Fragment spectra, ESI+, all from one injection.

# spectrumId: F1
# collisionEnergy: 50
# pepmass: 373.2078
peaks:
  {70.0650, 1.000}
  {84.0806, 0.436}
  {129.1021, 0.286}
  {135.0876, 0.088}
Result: Ion C16H29N4O6+, likely [M+H]+ of C16H28N4O6; structure open. Estimated probability 0.78. RT = 13.4 min.
Annotated peaks: m/z 70.0650 C4H8N+ | m/z 84.0806 C5H10N+ | m/z 129.1021 C6H13N2O+
Ranked candidates for C16H28N4O6 [M+H]+: prolylglutamyllysine, NCCCCC(NC(=O)C(CCC(=O)O)NC(=O)C1CCCN1)C(=O)O: 0.28 | Lys-Pro-Glu, NCCCCC(N)C(=O)N1CCCC1C(=O)NC(CCC(=O)O)C(=O)O: 0.08 | COC(=O)C(CC(=O)O)NC(=O)C(CCCCN)NC(=O)C1CCCN1 (in silico): 0.03 | not listed: 0.61

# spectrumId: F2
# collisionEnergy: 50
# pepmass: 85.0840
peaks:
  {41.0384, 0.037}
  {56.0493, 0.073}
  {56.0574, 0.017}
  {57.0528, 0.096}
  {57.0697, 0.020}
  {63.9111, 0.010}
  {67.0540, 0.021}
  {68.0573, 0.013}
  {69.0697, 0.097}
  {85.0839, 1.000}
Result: Ion formula C5H10N+; adduct and structure open. The selected precursor is its M+1 isotope peak. RT = 13.4 min

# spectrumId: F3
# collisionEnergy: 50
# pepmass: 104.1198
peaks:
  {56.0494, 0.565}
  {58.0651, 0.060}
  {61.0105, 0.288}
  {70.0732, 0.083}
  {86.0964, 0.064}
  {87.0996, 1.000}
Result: By mass alone: 58.0651 C3H8N+. Formula: undetermined. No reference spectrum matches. The spectrum may be mixed. RT = 13.4 min

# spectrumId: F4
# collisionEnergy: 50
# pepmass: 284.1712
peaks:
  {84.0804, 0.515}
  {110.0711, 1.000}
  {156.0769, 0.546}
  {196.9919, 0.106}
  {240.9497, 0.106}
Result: Likely lysylhistidine, NCCCCC(N)C(=O)NC(Cc1cnc[nH]1)C(=O)O or a close isomer (C12H21N5O3, [M+H]+). Class: Carboxylic acids and derivatives. Estimated probability 0.71. RT = 13.4 min.
Annotated peaks: m/z 84.0804 C5H10N+ | m/z 110.0711 C5H8N3+ | m/z 156.0769 C6H10N3O2+
Ranked candidates for C12H21N5O3 [M+H]+: lysylhistidine, NCCCCC(N)C(=O)NC(Cc1cnc[nH]1)C(=O)O: 0.71 | not listed: 0.29

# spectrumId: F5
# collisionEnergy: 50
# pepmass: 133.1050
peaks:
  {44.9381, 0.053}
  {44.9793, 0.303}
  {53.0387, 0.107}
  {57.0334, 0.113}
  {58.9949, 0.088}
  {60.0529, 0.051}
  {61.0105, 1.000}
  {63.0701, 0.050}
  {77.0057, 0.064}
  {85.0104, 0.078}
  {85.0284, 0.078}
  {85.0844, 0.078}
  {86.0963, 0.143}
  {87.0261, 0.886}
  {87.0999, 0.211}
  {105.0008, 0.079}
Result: Ion formula C6H14NO2+; adduct and structure open. The selected precursor is its M+1 isotope peak. The spectrum may be mixed. RT = 13.4 min

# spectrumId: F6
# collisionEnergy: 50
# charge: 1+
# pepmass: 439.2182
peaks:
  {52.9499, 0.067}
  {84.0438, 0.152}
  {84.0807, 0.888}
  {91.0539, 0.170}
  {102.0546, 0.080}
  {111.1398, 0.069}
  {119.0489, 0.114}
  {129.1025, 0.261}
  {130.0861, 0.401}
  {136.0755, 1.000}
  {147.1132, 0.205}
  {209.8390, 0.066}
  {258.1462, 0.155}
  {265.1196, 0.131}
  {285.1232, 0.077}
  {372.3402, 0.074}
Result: Likely Tyr-Glu-Lys, NCCCCC(NC(=O)C(CCC(=O)O)NC(=O)C(N)Cc1ccc(O)cc1)C(=O)O or a close isomer (C20H30N4O7, [M+H]+). Estimated probability 0.71. RT = 13.4 min.
Annotated peaks: m/z 84.0438 C4H6NO+ | m/z 84.0807 C5H10N+ | m/z 91.0539 C7H7+ | m/z 102.0546 C4H8NO2+ | m/z 119.0489 C8H7O+ | m/z 129.1025 C6H13N2O+ | m/z 130.0861 C6H12NO2+ | m/z 136.0755 C8H10NO+ | m/z 147.1132 C6H15N2O2+
Ranked candidates for C20H30N4O7 [M+H]+: Tyr-Glu-Lys, NCCCCC(NC(=O)C(CCC(=O)O)NC(=O)C(N)Cc1ccc(O)cc1)C(=O)O: 0.71 | not listed: 0.29

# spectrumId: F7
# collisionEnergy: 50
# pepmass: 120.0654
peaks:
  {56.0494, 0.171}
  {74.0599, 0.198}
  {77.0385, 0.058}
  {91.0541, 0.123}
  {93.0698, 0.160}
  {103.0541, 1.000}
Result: Ion formula C4H10NO3+; adduct and structure open. The spectrum may be mixed. RT = 13.4 min

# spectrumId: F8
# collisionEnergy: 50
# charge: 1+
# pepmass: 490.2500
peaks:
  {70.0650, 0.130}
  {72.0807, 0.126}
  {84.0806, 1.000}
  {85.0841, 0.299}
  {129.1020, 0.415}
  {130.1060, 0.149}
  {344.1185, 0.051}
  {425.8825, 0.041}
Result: Ion formula probably C20H36N5O9+. Estimated probability 0.66. RT = 13.4 min.
Annotated peaks: m/z 70.0650 C4H8N+ | m/z 72.0807 C4H10N+ | m/z 84.0806 C5H10N+ | m/z 129.1020 C6H13N2O+

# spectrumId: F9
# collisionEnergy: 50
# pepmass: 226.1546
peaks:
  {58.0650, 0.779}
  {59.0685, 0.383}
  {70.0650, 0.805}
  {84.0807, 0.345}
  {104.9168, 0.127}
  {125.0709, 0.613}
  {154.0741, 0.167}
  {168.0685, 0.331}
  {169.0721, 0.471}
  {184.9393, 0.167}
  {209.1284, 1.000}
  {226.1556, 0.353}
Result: Ion C11H20N3O2+, likely [M+H]+ of C11H19N3O2; structure open. Estimated probability 0.76. The spectrum may be mixed. RT = 13.4 min.
Annotated peaks: m/z 58.0650 C3H8N+ | m/z 70.0650 C4H8N+ | m/z 84.0807 C5H10N+ | m/z 125.0709 C6H9N2O+ | m/z 154.0741 C7H10N2O2+• | m/z 209.1284 C11H17N2O2+ (loss of NH3) | m/z 226.1556 C11H20N3O2+ (precursor)
Ranked candidates for C11H19N3O2 [M+H]+: NCCCCC1NC(=O)C2CCCN2C1=O: 0.45 | not listed: 0.55

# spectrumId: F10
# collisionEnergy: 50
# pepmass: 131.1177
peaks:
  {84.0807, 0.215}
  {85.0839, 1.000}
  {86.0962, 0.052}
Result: Ion C6H15N2O+, likely [M+H]+ of C6H14N2O; structure open. Some main peaks are unassigned, so the spectrum may be mixed. The spectrum may be mixed. RT = 13.4 min

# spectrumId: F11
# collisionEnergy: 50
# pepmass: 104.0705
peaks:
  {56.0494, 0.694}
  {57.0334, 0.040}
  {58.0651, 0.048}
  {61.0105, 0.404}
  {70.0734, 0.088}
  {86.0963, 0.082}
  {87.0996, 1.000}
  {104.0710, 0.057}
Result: Ion C4H10NO2+, likely [M+H]+ of C4H9NO2; structure open. Some main peaks are unassigned, so the spectrum may be mixed. The spectrum may be mixed. RT = 13.4 min

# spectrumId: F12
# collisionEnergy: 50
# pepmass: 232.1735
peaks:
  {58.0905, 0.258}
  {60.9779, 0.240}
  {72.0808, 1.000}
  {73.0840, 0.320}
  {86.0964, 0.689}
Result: Tentatively ValylIsoleucine, CCC(C)C(NC(=O)C(N)C(C)C)C(=O)O or a related isomer (C11H22N2O3, [M+H]+). The selected precursor is its M+1 isotope peak. Estimated probability 0.51. RT = 13.4 min

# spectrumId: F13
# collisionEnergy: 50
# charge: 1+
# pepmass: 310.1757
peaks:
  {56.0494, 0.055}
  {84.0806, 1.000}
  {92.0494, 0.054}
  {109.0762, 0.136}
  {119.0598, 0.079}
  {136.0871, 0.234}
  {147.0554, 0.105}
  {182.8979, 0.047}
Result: Tentatively H-Lys-Tyr-OH, NCCCCC(N)C(=O)NC(Cc1ccc(O)cc1)C(=O)O or a related isomer (C15H23N3O4, [M+H]+). Class: Carboxylic acids and derivatives. Estimated probability 0.67. RT = 13.4 min.
Annotated peaks: m/z 56.0494 C3H6N+ | m/z 84.0806 C5H10N+ | m/z 92.0494 C6H6N+ | m/z 109.0762 C6H9N2+ | m/z 119.0598 C7H7N2+ | m/z 136.0871 C7H10N3+ | m/z 147.0554 C8H7N2O+
Ranked candidates for C15H23N3O4 [M+H]+: H-Lys-Tyr-OH, NCCCCC(N)C(=O)NC(Cc1ccc(O)cc1)C(=O)O: 0.67 | not listed: 0.33

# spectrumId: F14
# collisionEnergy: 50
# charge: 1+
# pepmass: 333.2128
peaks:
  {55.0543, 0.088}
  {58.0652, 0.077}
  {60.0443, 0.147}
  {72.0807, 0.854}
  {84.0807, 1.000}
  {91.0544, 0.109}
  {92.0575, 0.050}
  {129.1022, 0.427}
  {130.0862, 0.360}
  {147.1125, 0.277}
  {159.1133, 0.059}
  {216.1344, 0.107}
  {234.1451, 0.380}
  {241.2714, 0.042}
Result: Tentatively valylseryllysine, CC(C)C(N)C(=O)NC(CO)C(=O)NC(CCCCN)C(=O)O or a related isomer (C14H28N4O5, [M+H]+). Estimated probability 0.60. RT = 13.4 min.
Annotated peaks: m/z 55.0543 C4H7+ | m/z 58.0652 C3H8N+ | m/z 60.0443 C2H6NO+ | m/z 72.0807 C4H10N+ | m/z 84.0807 C5H10N+ | m/z 91.0544 C7H7+ | m/z 129.1022 C6H13N2O+ | m/z 130.0862 C6H12NO2+ | m/z 147.1125 C6H15N2O2+ | m/z 159.1133 C7H15N2O2+ | m/z 216.1344 C9H18N3O3+ | m/z 234.1451 C9H20N3O4+ (loss of C5H9NO)
Ranked candidates for C14H28N4O5 [M+H]+: valylseryllysine, CC(C)C(N)C(=O)NC(CO)C(=O)NC(CCCCN)C(=O)O: 0.60 | not listed: 0.40

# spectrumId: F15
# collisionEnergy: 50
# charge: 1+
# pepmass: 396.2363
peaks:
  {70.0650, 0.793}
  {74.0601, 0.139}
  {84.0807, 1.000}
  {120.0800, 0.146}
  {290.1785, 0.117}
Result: By mass alone: 84.0807 C5H10N+, 74.0601 C3H8NO+, 70.0650 C4H8N+. Commonly read as 84.0807 (lysine or pipecolate immonium), 70.0650 (proline immonium), though other structures fit. Formula: undetermined. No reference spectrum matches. RT = 13.4 min

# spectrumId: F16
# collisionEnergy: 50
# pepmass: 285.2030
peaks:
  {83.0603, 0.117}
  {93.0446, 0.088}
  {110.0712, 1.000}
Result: Candidate ion formulas, none certain: C12H25N6O2+ (86% of fragment height). The first would be C12H24N6O2 as [M+H]+. If C12H25N6O2+: fragment formulas: 110.0712 C5H8N3+, 93.0446 C5H5N2+, 83.0603 C4H7N2+. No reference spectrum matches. The spectrum may be mixed. RT = 13.4 min

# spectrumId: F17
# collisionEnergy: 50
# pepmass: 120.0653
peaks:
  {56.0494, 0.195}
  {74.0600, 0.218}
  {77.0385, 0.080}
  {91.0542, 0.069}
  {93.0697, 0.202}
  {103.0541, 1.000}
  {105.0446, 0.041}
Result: Ion formula C4H10NO3+; adduct and structure open. The spectrum may be mixed. RT = 13.5 min

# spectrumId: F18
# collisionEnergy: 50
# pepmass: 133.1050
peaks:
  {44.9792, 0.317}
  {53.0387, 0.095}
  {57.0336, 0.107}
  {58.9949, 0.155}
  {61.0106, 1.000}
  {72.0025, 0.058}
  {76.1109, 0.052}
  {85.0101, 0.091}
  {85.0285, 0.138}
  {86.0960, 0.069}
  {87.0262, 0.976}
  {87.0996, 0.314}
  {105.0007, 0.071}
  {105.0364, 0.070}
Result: Ion formula probably C6H14NO2+. The selected precursor is its M+1 isotope peak. The spectrum may be mixed. RT = 13.5 min

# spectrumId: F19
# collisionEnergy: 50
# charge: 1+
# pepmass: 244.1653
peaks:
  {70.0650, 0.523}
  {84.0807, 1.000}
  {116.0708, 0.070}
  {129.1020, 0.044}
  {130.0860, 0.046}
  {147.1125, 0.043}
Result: Tentatively Lysylproline, NCCCCC(N)C(=O)N1CCCC1C(=O)O or a related isomer (C11H21N3O3, [M+H]+). Estimated probability 0.50. RT = 13.5 min.
Annotated peaks: m/z 70.0650 C4H8N+ | m/z 84.0807 C5H10N+ | m/z 116.0708 C5H10NO2+ | m/z 129.1020 C6H13N2O+ | m/z 130.0860 C6H12NO2+ | m/z 147.1125 C6H15N2O2+ (loss of C5H7NO)
Ranked candidates for C11H21N3O3 [M+H]+: Lysylproline, NCCCCC(N)C(=O)N1CCCC1C(=O)O: 0.17 | prolyllysine, NCCCCC(NC(=O)C1CCCN1)C(=O)O: 0.14 | not listed: 0.69

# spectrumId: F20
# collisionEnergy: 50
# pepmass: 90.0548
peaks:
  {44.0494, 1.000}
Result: Ion C3H8NO2+, likely [M+H]+ of C3H7NO2; structure open. Estimated probability 0.83. RT = 13.5 min.
Annotated peaks: m/z 44.0494 C2H6N+ (loss of CH2O2)
Ranked candidates for C3H7NO2 [M+H]+: Alanine, CC(N)C(=O)O: 0.34 | not listed: 0.66

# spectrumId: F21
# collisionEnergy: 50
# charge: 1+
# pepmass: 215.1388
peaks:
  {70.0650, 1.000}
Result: Likely H-Pro-Val-OH, CC(C)C(NC(=O)C1CCCN1)C(=O)O or a close isomer (C10H18N2O3, [M+H]+). Estimated probability 0.78. RT = 13.5 min.
Annotated peaks: m/z 70.0650 C4H8N+
Ranked candidates for C10H18N2O3 [M+H]+: H-Pro-Val-OH, CC(C)C(NC(=O)C1CCCN1)C(=O)O: 0.78 | not listed: 0.22

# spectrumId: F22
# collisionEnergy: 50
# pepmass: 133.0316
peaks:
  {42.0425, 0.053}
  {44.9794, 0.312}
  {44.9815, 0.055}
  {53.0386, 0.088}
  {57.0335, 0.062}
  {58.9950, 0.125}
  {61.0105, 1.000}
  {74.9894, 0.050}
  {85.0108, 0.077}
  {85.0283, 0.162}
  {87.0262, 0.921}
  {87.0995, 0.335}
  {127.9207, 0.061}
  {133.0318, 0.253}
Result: Ion C5H9O2S+, likely [M+H]+ of C5H8O2S; structure open. Estimated probability 0.73. The spectrum may be mixed. RT = 13.5 min.
Annotated peaks: m/z 44.9794 CHS+ (loss of C4H8O2) | m/z 53.0386 C4H5+ (loss of CH4O2S) | m/z 57.0335 C3H5O+ (loss of C2H4OS) | m/z 58.9950 C2H3S+ (loss of C3H6O2) | m/z 61.0105 C2H5S+ (loss of C3H4O2) | m/z 74.9894 C2H3OS+ (loss of C3H6O) | m/z 85.0108 C4H5S+ (loss of CH4O2) | m/z 85.0283 C4H5O2+ (loss of CH4S) | m/z 87.0262 C4H7S+ (loss of CH2O2) | m/z 133.0318 C5H9O2S+ (precursor)
Ranked candidates for C5H8O2S [M+H]+: 3-methylsulfanyloxolan-2-one, CSC1CCOC1=O: 0.19 | not listed: 0.81

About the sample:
Source: Escherichia coli
Mass spectrometer: Thermo Orbitrap Exploris 240
Treatment: untreated growth control
Material: culture supernatant
Time: 4 h
Strain: clinical isolate
Dataset: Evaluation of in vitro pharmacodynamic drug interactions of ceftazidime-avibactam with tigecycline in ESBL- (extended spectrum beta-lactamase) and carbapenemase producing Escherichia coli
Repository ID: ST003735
